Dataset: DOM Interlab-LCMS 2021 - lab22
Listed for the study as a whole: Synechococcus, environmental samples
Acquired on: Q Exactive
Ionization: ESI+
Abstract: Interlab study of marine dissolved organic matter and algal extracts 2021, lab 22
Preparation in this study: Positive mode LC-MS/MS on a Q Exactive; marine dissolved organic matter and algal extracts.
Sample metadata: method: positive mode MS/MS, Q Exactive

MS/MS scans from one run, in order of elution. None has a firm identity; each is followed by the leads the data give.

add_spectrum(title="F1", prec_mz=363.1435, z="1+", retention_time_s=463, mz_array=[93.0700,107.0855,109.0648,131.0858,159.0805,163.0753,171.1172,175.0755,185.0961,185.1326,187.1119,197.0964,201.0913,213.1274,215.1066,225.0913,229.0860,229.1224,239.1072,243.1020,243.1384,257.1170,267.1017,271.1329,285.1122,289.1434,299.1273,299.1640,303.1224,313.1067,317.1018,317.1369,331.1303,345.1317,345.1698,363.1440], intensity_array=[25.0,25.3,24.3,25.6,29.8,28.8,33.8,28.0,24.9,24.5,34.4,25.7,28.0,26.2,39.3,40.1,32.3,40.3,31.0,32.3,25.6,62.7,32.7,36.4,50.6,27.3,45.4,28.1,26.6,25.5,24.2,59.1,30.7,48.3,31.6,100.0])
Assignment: Likely formula C19H22O7 ([M+H]+, ion C19H23O7+). (p = 0.87).
Peak assignments: m/z 363.1440 precursor; m/z 317.1018 C17H17O6+ loss of C2H6O; m/z 313.1067 C18H17O5+ loss of CH6O2; m/z 303.1224 C17H19O5+ loss of C2H4O2; m/z 299.1273 C18H19O4+ loss of CH2O2 + H2O; m/z 289.1434 C17H21O4+ loss of C2H2O3; m/z 285.1122 C17H17O4+ loss of C2H6O3; m/z 271.1329 C17H19O3+ loss of C2H4O4; m/z 267.1017 C17H15O3+ loss of C2H8O4; m/z 257.1170 C16H17O3+ loss of C3H6O4; m/z 243.1384 C16H19O2+ loss of C3H4O5; m/z 243.1020 C15H15O3+ loss of C4H8O4; m/z 239.1072 C16H15O2+ loss of C3H8O5; m/z 229.1224 C15H17O2+ loss of C4H6O5; m/z 229.0860 C14H13O3+ loss of C5H10O4; m/z 225.0913 C15H13O2+ loss of C4H10O5; m/z 215.1066 C14H15O2+ loss of C5H8O5; m/z 213.1274 C15H17O+ loss of C4H6O6; m/z 201.0913 C13H13O2+ loss of C6H10O5; m/z 197.0964 C14H13O+ loss of C5H10O6; m/z 187.1119 C13H15O+ loss of C6H8O6; m/z 185.1326 C14H17+ loss of C5H6O7; m/z 185.0961 C13H13O+ loss of C6H10O6; m/z 175.0755 C11H11O2+ loss of C8H12O5; m/z 171.1172 C13H15+ loss of C6H8O7; m/z 163.0753 C10H11O2+; m/z 159.0805 C11H11O+; m/z 131.0858 C10H11+; m/z 109.0648 C7H9O+; m/z 107.0855 C8H11+; m/z 93.0700 C7H9+

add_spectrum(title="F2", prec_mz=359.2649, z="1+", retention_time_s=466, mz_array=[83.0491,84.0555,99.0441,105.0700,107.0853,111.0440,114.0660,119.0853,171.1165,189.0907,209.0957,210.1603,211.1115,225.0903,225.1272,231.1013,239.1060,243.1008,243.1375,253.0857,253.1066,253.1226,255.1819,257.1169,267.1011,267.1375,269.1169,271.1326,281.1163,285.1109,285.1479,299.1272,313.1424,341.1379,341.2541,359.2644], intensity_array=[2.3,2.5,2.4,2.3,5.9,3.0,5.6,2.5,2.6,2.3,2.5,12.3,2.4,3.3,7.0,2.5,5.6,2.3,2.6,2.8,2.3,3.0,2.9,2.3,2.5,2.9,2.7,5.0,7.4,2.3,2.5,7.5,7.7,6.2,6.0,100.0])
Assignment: Mass differences fit H2O to 341.2541. By mass alone: 119.0853 C9H11+, 114.0660 C4H8N3O+, 111.0440 C6H7O2+, 107.0853 C8H11+, 105.0700 C8H9+, 99.0441 C5H7O2+, 84.0555 C3H6N3+, 83.0491 C5H7O+. Formula: undetermined. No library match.

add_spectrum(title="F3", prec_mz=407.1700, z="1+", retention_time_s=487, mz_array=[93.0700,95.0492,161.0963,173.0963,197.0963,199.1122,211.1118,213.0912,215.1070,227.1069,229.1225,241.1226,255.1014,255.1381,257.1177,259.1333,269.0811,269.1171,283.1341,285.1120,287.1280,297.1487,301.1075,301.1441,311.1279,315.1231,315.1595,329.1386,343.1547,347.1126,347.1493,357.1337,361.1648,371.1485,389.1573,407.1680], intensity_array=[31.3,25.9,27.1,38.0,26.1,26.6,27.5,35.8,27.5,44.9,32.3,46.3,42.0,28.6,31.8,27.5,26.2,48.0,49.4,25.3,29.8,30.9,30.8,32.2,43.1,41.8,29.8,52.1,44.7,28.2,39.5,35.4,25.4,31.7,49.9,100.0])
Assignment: Likely formula C21H26O8 ([M+H]+, ion C21H27O8+). (p = 0.89).
Peak assignments: m/z 407.1680 precursor; m/z 371.1485 C21H23O6+ loss of 2 H2O; m/z 361.1648 C20H25O6+ loss of CH2O2; m/z 357.1337 C20H21O6+ loss of CH6O2; m/z 347.1493 C19H23O6+ loss of C2H4O2; m/z 347.1126 C18H19O7+ loss of C3H8O; m/z 343.1547 C20H23O5+ loss of CH2O2 + H2O; m/z 329.1386 C19H21O5+ loss of C2H6O3; m/z 315.1595 C19H23O4+ loss of C2H4O4; m/z 315.1231 C18H19O5+ loss of C3H8O3; m/z 311.1279 C19H19O4+ loss of C2H8O4; m/z 301.1441 C18H21O4+ loss of C3H6O4; m/z 301.1075 C17H17O5+ loss of C4H10O3; m/z 297.1487 C19H21O3+ loss of C2H6O5; m/z 287.1280 C17H19O4+ loss of C4H8O4; m/z 285.1120 C17H17O4+ loss of C4H10O4; m/z 269.1171 C17H17O3+ loss of C4H10O5; m/z 259.1333 C16H19O3+ loss of C5H8O5; m/z 257.1177 C16H17O3+ loss of C5H10O5; m/z 255.1381 C17H19O2+ loss of C4H8O6; m/z 255.1014 C16H15O3+ loss of C5H12O5; m/z 241.1226 C16H17O2+ loss of C5H10O6; m/z 229.1225 C15H17O2+ loss of C6H10O6; m/z 227.1069 C15H15O2+ loss of C6H12O6; m/z 215.1070 C14H15O2+ loss of C7H12O6; m/z 213.0912 C14H13O2+ loss of C7H14O6; m/z 211.1118 C15H15O+ loss of C6H12O7; m/z 199.1122 C14H15O+; m/z 197.0963 C14H13O+; m/z 173.0963 C12H13O+; m/z 161.0963 C11H13O+; m/z 95.0492 C6H7O+; m/z 93.0700 C7H9+

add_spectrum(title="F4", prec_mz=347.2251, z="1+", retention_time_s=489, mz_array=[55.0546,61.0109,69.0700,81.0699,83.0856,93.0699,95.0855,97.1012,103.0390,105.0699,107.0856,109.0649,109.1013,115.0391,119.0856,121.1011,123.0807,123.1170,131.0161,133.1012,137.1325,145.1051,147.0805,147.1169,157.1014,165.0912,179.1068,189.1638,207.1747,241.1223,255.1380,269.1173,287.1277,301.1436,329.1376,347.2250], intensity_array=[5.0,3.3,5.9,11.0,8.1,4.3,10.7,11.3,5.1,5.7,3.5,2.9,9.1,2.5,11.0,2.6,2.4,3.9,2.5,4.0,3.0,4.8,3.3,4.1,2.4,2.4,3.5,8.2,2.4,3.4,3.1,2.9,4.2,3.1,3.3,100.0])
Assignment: By mass alone: 157.1014 C12H13+, 147.1169 C11H15+, 137.1325 C10H17+, 133.1012 C10H13+, 123.1170 C9H15+, 123.0807 C8H11O+, 121.1011 C9H13+, 119.0856 C9H11+, 115.0391 C5H7O3+, 109.1013 C8H13+, 109.0649 C7H9O+, 107.0856 C8H11+, 105.0699 C8H9+, 103.0390 C4H7O3+, 97.1012 C7H13+, 95.0855 C7H11+, 93.0699 C7H9+, 83.0856 C6H11+, 81.0699 C6H9+, 69.0700 C5H9+, 55.0546 C4H7+. Candidate ion formulas, none certain: C18H35O4S+, score 0.40. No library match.

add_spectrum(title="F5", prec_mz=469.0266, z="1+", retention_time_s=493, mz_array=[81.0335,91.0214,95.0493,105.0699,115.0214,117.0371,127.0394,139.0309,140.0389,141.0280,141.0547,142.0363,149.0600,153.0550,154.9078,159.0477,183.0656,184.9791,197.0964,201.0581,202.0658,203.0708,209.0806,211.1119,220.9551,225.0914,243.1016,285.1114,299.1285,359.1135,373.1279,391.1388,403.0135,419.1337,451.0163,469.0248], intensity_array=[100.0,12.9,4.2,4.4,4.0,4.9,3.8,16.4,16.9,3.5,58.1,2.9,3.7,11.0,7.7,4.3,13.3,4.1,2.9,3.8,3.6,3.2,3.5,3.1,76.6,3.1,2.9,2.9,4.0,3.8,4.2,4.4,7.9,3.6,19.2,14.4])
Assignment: Mass differences fit H2O to 451.0163. By mass alone: 153.0550 C8H9O3+, 141.0547 C7H9O3+, 81.0335 C5H5O+. Formula: undetermined. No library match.

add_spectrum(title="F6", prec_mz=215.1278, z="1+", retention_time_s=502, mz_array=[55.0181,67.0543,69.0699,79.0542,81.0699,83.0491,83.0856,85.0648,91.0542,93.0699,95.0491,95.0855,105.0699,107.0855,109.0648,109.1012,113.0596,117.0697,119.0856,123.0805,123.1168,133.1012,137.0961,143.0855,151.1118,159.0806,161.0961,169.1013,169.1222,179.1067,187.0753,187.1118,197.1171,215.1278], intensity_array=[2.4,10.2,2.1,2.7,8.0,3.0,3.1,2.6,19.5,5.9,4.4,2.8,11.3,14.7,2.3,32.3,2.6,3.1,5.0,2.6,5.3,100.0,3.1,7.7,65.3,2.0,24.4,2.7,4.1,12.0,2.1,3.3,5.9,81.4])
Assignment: A weak lead: FA 11:2;O2, C11H18O4, [M+H]+. (p = 0.61).
Peak assignments: m/z 215.1278 precursor; m/z 197.1171 C11H17O3+ loss of H2O; m/z 179.1067 C11H15O2+ loss of 2 H2O; m/z 169.1222 C10H17O2+ loss of CH2O2; m/z 161.0961 C11H13O+ loss of 3 H2O; m/z 151.1118 C10H15O+ loss of CH2O2 + H2O; m/z 143.0855 C11H11+ loss of H8O4; m/z 133.1012 C10H13+ loss of CH6O4; m/z 123.1168 C9H15+ loss of C2H4O4; m/z 119.0856 C9H11+ loss of C2H8O4; m/z 109.1012 C8H13+ loss of C3H6O4; m/z 107.0855 C8H11+ loss of C3H8O4; m/z 105.0699 C8H9+ loss of C3H10O4; m/z 95.0491 C6H7O+ loss of C5H12O3; m/z 93.0699 C7H9+ loss of C4H10O4; m/z 91.0542 C7H7+ loss of C4H12O4; m/z 81.0699 C6H9+ loss of C5H10O4; m/z 67.0543 C5H7+ loss of C6H12O4

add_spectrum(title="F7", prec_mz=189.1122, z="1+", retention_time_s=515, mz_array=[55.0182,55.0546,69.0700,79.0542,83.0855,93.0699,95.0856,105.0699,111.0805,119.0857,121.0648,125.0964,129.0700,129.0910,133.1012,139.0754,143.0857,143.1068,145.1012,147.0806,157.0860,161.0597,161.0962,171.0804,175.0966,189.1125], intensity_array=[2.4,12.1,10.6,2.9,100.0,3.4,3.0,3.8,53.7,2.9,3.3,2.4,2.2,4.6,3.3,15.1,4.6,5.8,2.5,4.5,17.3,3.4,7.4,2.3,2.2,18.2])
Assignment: [M+H]+ of C9H16O4; a weak lead is Azelaic acid, O=C(O)CCCCCCCC(=O)O or something close to it. (p = 0.54).
Peak assignments: m/z 189.1125 precursor; m/z 157.0860 C8H13O3+ loss of CH4O; m/z 143.1068 C8H15O2+ loss of CH2O2; m/z 139.0754 C8H11O2+ loss of CH6O2; m/z 129.0910 C7H13O2+ loss of C2H4O2; m/z 111.0805 C7H11O+ loss of C2H6O3; m/z 83.0855 C6H11+ loss of C3H6O4; m/z 69.0700 C5H9+ loss of C4H8O4; m/z 55.0546 C4H7+ loss of C5H10O4
Possible structures for C9H16O4 [M+H]+ (probability): 0.08 Suberic acid monomethyl ester, COC(=O)CCCCCCC(=O)O; 0.04 Azelaic acid, O=C(O)CCCCCCCC(=O)O; 0.88 none of these

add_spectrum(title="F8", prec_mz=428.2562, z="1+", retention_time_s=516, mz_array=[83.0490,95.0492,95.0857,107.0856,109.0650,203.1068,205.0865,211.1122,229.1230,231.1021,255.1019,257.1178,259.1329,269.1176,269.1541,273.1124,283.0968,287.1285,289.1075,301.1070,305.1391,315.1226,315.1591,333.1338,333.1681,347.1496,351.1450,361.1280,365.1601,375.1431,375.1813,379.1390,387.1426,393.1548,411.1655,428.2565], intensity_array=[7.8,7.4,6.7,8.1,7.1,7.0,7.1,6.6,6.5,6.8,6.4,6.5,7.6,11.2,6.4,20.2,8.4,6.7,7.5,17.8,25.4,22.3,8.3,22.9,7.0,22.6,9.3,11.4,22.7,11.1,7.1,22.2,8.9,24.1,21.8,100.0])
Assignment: By mass alone: 109.0650 C7H9O+, 107.0856 C8H11+, 95.0857 C7H11+, 95.0492 C6H7O+, 83.0490 C5H7O+. Formula: undetermined. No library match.

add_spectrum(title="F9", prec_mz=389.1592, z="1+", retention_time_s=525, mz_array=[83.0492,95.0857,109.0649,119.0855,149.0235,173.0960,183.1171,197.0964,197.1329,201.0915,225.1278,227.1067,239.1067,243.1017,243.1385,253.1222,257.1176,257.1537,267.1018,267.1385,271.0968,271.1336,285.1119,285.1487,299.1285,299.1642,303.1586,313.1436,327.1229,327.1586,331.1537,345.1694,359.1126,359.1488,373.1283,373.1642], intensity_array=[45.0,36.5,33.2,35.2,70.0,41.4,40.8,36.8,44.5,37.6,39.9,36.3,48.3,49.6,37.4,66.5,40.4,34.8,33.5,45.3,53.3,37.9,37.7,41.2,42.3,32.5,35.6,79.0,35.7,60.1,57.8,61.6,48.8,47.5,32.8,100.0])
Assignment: Tentative composition C21H25O7+. (p = 0.81).
Peak assignments: m/z 373.1283 C20H21O7+ loss of CH4; m/z 359.1488 C20H23O6+ loss of CH2O; m/z 359.1126 C19H19O7+ loss of C2H6; m/z 345.1694 C20H25O5+ loss of CO2; m/z 331.1537 C19H23O5+ loss of C2H2O2; m/z 327.1586 C20H23O4+ loss of CH2O3; m/z 327.1229 C19H19O5+ loss of C2H6O2; m/z 313.1436 C19H21O4+ loss of C2H4O3; m/z 303.1586 C18H23O4+ loss of C3H2O3; m/z 299.1642 C19H23O3+ loss of C2H2O4; m/z 299.1285 C18H19O4+ loss of C3H6O3; m/z 285.1487 C18H21O3+ loss of C3H4O4; m/z 285.1119 C17H17O4+ loss of C4H8O3; m/z 271.1336 C17H19O3+ loss of C4H6O4; m/z 271.0968 C16H15O4+ loss of C5H10O3; m/z 267.1385 C18H19O2+ loss of C3H6O5; m/z 267.1018 C17H15O3+ loss of C4H10O4; m/z 257.1537 C17H21O2+ loss of C4H4O5; m/z 257.1176 C16H17O3+ loss of C5H8O4; m/z 253.1222 C17H17O2+ loss of C4H8O5; m/z 243.1385 C16H19O2+ loss of C5H6O5; m/z 243.1017 C15H15O3+ loss of C6H10O4; m/z 239.1067 C16H15O2+ loss of C5H10O5; m/z 227.1067 C15H15O2+ loss of C6H10O5; m/z 225.1278 C16H17O+ loss of C5H8O6; m/z 201.0915 C13H13O2+ loss of C8H12O5; m/z 197.1329 C15H17+ loss of C6H8O7; m/z 197.0964 C14H13O+ loss of C7H12O6; m/z 183.1171 C14H15+; m/z 173.0960 C12H13O+; m/z 149.0235 C8H5O3+; m/z 119.0855 C9H11+; m/z 109.0649 C7H9O+; m/z 95.0857 C7H11+; m/z 83.0492 C5H7O+

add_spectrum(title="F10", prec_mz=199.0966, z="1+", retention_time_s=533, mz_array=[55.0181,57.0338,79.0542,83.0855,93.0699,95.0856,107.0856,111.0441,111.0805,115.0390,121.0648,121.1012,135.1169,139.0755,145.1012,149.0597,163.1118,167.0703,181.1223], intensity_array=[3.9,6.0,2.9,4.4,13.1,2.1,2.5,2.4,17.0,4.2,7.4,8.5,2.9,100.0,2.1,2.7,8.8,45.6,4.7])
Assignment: Likely formula C10H14O4 ([M+H]+, ion C10H15O4+). (p = 0.89).
Peak assignments: m/z 167.0703 C9H11O3+ loss of CH4O; m/z 139.0755 C8H11O2+ loss of C2H4O2; m/z 121.1012 C9H13+ loss of CH2O4; m/z 121.0648 C8H9O+ loss of C2H6O3; m/z 115.0390 C5H7O3+ loss of C5H8O; m/z 111.0805 C7H11O+ loss of C3H4O3; m/z 93.0699 C7H9+ loss of C3H6O4; m/z 83.0855 C6H11+ loss of C4H4O4; m/z 57.0338 C3H5O+ loss of C7H10O3

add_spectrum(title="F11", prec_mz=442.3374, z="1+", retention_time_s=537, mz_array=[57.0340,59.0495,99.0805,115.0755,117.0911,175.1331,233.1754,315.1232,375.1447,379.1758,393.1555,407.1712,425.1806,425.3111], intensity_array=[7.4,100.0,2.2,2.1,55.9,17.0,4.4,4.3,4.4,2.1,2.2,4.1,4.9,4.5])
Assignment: Likely PPG (7), CC(O)COC(C)COC(C)COC(C)COC(C)COC(C)COC(C)CO (C21H44O8, [M+NH4]+). Likely class: Organooxygen compounds. (p = 0.84).
Peak assignments: m/z 425.3111 C21H45O8+ loss of NH3; m/z 233.1754 C12H25O4+; m/z 175.1331 C9H19O3+; m/z 117.0911 C6H13O2+; m/z 59.0495 C3H7O+; m/z 57.0340 C3H5O+
Possible structures for C21H44O8 [M+NH4]+ (probability): 0.84 PPG (7), CC(O)COC(C)COC(C)COC(C)COC(C)COC(C)COC(C)CO; 0.03 CC(O)COCC(C)OCC(C)OCC(C)OCC(C)OCC(C)OCC(C)O; 0.13 none of these

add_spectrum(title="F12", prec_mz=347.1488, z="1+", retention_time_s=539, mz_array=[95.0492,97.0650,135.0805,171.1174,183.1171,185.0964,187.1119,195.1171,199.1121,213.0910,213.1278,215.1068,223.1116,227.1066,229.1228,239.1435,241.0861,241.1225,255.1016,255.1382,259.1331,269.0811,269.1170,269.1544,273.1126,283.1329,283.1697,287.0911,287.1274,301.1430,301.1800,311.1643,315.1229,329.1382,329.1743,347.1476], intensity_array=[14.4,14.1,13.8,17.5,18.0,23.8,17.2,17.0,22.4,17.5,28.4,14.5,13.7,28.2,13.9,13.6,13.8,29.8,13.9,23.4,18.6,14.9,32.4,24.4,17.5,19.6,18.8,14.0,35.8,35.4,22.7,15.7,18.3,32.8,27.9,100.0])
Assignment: Composition C19H23O6+; not identified further. A better scan would help confirm this. (p = 0.94).
Peak assignments: m/z 347.1476 precursor; m/z 329.1382 C19H21O5+ loss of H2O; m/z 315.1229 C18H19O5+ loss of CH4O; m/z 301.1430 C18H21O4+ loss of CH2O2; m/z 287.1274 C17H19O4+ loss of C2H4O2; m/z 287.0911 C16H15O5+ loss of C3H8O; m/z 283.1329 C18H19O3+ loss of CH2O2 + H2O; m/z 273.1126 C16H17O4+ loss of C3H6O2; m/z 269.1544 C18H21O2+ loss of CH2O4; m/z 269.1170 C17H17O3+ loss of C2H6O3; m/z 269.0811 C16H13O4+ loss of C3H10O2; m/z 259.1331 C16H19O3+ loss of C3H4O3; m/z 255.1382 C17H19O2+ loss of C2H4O4; m/z 255.1016 C16H15O3+ loss of C3H8O3; m/z 241.1225 C16H17O2+ loss of C3H6O4; m/z 241.0861 C15H13O3+ loss of C4H10O3; m/z 239.1435 C17H19O+ loss of C2H4O5; m/z 229.1228 C15H17O2+ loss of C4H6O4; m/z 227.1066 C15H15O2+ loss of C4H8O4; m/z 223.1116 C16H15O+ loss of C3H8O5; m/z 215.1068 C14H15O2+ loss of C5H8O4; m/z 213.1278 C15H17O+ loss of C4H6O5; m/z 213.0910 C14H13O2+ loss of C5H10O4; m/z 199.1121 C14H15O+ loss of C5H8O5; m/z 195.1171 C15H15+ loss of C4H8O6; m/z 187.1119 C13H15O+ loss of C6H8O5; m/z 185.0964 C13H13O+ loss of C6H10O5; m/z 183.1171 C14H15+ loss of C5H8O6; m/z 171.1174 C13H15+ loss of C6H8O6; m/z 135.0805 C9H11O+; m/z 97.0650 C6H9O+; m/z 95.0492 C6H7O+

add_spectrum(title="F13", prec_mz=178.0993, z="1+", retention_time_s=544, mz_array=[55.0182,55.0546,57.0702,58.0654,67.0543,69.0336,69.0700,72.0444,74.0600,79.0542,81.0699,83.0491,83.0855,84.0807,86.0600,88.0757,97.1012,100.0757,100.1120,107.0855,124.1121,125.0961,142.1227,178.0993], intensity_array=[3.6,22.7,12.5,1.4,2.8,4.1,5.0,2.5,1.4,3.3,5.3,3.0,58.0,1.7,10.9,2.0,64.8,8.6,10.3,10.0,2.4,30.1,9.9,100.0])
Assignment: [M+H]+ of C8H16ClNO; best candidate, uncertain: 8-chlorooctanamide, NC(=O)CCCCCCCCl. Likely class: Fatty Acyls. (p = 0.63).
Peak assignments: m/z 178.0993 precursor; m/z 142.1227 C8H16NO+ loss of HCl; m/z 100.1120 C6H14N+ loss of C2H3ClO; m/z 100.0757 C5H10NO+ loss of C3H7Cl; m/z 97.1012 C7H13+ loss of CH4ClNO; m/z 86.0600 C4H8NO+ loss of C4H9Cl; m/z 83.0855 C6H11+ loss of C2H6ClNO; m/z 83.0491 C5H7O+ loss of C3H10ClN; m/z 81.0699 C6H9+ loss of C2H8ClNO; m/z 79.0542 C6H7+ loss of C2H10ClNO; m/z 69.0700 C5H9+ loss of C3H8ClNO; m/z 69.0336 C4H5O+ loss of C4H12ClN; m/z 67.0543 C5H7+ loss of C3H10ClNO; m/z 57.0702 C4H9+ loss of C4H8ClNO; m/z 55.0546 C4H7+ loss of C4H10ClNO; m/z 55.0182 C3H3O+ loss of C5H14ClN
Possible structures for C8H16ClNO [M+H]+ (probability): 0.63 8-chlorooctanamide, NC(=O)CCCCCCCCl; 0.37 none of these

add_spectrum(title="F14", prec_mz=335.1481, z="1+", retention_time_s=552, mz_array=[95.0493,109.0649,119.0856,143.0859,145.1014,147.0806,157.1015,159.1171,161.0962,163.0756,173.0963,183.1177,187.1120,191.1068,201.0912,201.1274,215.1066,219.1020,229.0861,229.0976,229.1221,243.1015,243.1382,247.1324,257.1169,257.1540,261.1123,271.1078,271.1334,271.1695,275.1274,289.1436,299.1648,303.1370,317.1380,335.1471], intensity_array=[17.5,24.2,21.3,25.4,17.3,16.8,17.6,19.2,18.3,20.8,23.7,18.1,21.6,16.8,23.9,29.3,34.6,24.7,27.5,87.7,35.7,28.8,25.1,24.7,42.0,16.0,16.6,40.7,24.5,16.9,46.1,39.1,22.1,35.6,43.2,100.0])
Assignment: Composition C18H23O6+; not identified further. (p = 0.99).
Peak assignments: m/z 335.1471 precursor; m/z 317.1380 C18H21O5+ loss of H2O; m/z 289.1436 C17H21O4+ loss of CH2O2; m/z 275.1274 C16H19O4+ loss of C2H4O2; m/z 271.1334 C17H19O3+ loss of CH2O2 + H2O; m/z 261.1123 C15H17O4+ loss of C3H6O2; m/z 257.1540 C17H21O2+ loss of CH2O4; m/z 257.1169 C16H17O3+ loss of C2H6O3; m/z 247.1324 C15H19O3+ loss of C3H4O3; m/z 243.1382 C16H19O2+ loss of C2H4O4; m/z 243.1015 C15H15O3+ loss of C3H8O3; m/z 229.1221 C15H17O2+ loss of C3H6O4; m/z 229.0861 C14H13O3+ loss of C4H10O3; m/z 219.1020 C13H15O3+ loss of C5H8O3; m/z 215.1066 C14H15O2+ loss of C4H8O4; m/z 201.1274 C14H17O+ loss of C4H6O5; m/z 201.0912 C13H13O2+ loss of C5H10O4; m/z 191.1068 C12H15O2+ loss of C6H8O4; m/z 187.1120 C13H15O+ loss of C5H8O5; m/z 183.1177 C14H15+ loss of C4H8O6; m/z 173.0963 C12H13O+ loss of C6H10O5; m/z 163.0756 C10H11O2+ loss of C8H12O4; m/z 161.0962 C11H13O+ loss of C7H10O5; m/z 159.1171 C12H15+ loss of C6H8O6; m/z 157.1015 C12H13+ loss of C6H10O6; m/z 147.0806 C10H11O+ loss of C8H12O5; m/z 145.1014 C11H13+ loss of C7H10O6; m/z 143.0859 C11H11+ loss of C7H12O6; m/z 119.0856 C9H11+; m/z 109.0649 C7H9O+; m/z 95.0493 C6H7O+

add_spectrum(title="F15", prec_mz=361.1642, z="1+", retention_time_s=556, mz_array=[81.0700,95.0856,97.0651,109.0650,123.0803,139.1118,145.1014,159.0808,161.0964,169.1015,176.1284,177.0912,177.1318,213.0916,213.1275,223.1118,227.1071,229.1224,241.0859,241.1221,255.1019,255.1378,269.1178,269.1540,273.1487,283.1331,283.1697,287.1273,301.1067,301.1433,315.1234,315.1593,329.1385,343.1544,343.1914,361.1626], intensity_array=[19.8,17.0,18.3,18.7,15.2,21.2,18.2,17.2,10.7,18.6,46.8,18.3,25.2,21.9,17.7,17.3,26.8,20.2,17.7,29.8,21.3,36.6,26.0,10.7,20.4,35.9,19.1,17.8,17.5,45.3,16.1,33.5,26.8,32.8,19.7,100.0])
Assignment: Likely formula C20H24O6 ([M+H]+, ion C20H25O6+). (p = 0.83).
Peak assignments: m/z 361.1626 precursor; m/z 343.1544 C20H23O5+ loss of H2O; m/z 329.1385 C19H21O5+ loss of CH4O; m/z 315.1593 C19H23O4+ loss of CH2O2; m/z 315.1234 C18H19O5+ loss of C2H6O; m/z 301.1433 C18H21O4+ loss of C2H4O2; m/z 301.1067 C17H17O5+ loss of C3H8O; m/z 287.1273 C17H19O4+ loss of C3H6O2; m/z 283.1697 C19H23O2+ loss of CH2O4; m/z 283.1331 C18H19O3+ loss of C2H6O3; m/z 273.1487 C17H21O3+ loss of C3H4O3; m/z 269.1540 C18H21O2+ loss of C2H4O4; m/z 269.1178 C17H17O3+ loss of C3H8O3; m/z 255.1378 C17H19O2+ loss of C3H6O4; m/z 255.1019 C16H15O3+ loss of C4H10O3; m/z 241.1221 C16H17O2+ loss of C4H8O4; m/z 241.0859 C15H13O3+ loss of C5H12O3; m/z 229.1224 C15H17O2+ loss of C5H8O4; m/z 227.1071 C15H15O2+ loss of C5H10O4; m/z 223.1118 C16H15O+ loss of C4H10O5; m/z 213.1275 C15H17O+ loss of C5H8O5; m/z 213.0916 C14H13O2+ loss of C6H12O4; m/z 177.0912 C11H13O2+ loss of C9H12O4; m/z 169.1015 C13H13+ loss of C7H12O6; m/z 161.0964 C11H13O+; m/z 159.0808 C11H11O+; m/z 145.1014 C11H13+; m/z 139.1118 C9H15O+; m/z 123.0803 C8H11O+; m/z 109.0650 C7H9O+; m/z 97.0651 C6H9O+; m/z 95.0856 C7H11+; m/z 81.0700 C6H9+
Possible structures for C20H24O6 [M+H]+ (probability): 0.07 C=C1CC23CC1(O)CCC2C12CC4OC4C(C)(C(=O)O1)C2C3C(=O)OC; 0.05 COC(=O)C12C(=O)CCCC1CC(=O)C1=C2CCC2(C)C(=O)CCC12O; 0.88 none of these

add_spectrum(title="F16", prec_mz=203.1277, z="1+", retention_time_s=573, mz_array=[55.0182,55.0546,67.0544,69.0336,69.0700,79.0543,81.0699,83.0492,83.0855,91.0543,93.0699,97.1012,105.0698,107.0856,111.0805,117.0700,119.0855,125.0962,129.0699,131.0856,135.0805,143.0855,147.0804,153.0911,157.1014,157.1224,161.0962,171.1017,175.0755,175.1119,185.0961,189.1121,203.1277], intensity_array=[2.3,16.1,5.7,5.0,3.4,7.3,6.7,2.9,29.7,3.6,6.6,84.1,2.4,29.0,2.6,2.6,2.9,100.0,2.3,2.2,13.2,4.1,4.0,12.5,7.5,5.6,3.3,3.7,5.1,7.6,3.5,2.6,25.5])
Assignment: [M+H]+ of C10H18O4; a weak lead is COC(=O)CCCCCCCC(=O)O or something close to it. (p = 0.51).
Peak assignments: m/z 203.1277 precursor; m/z 157.1224 C9H17O2+ loss of CH2O2; m/z 153.0911 C9H13O2+ loss of CH6O2; m/z 135.0805 C9H11O+ loss of CH8O3; m/z 125.0962 C8H13O+ loss of C2H6O3; m/z 107.0856 C8H11+ loss of C2H8O4; m/z 97.1012 C7H13+ loss of C3H6O4; m/z 93.0699 C7H9+ loss of C3H10O4; m/z 83.0855 C6H11+ loss of C4H8O4; m/z 81.0699 C6H9+ loss of C4H10O4; m/z 79.0543 C6H7+ loss of C4H12O4; m/z 69.0336 C4H5O+ loss of C6H14O3; m/z 67.0544 C5H7+ loss of C5H12O4; m/z 55.0546 C4H7+ loss of C6H12O4
Possible structures for C10H18O4 [M+H]+ (probability): 0.38 COC(=O)CCCCCCCC(=O)O; 0.09 Sebacic acid, O=C(O)CCCCCCCCC(=O)O; 0.53 none of these
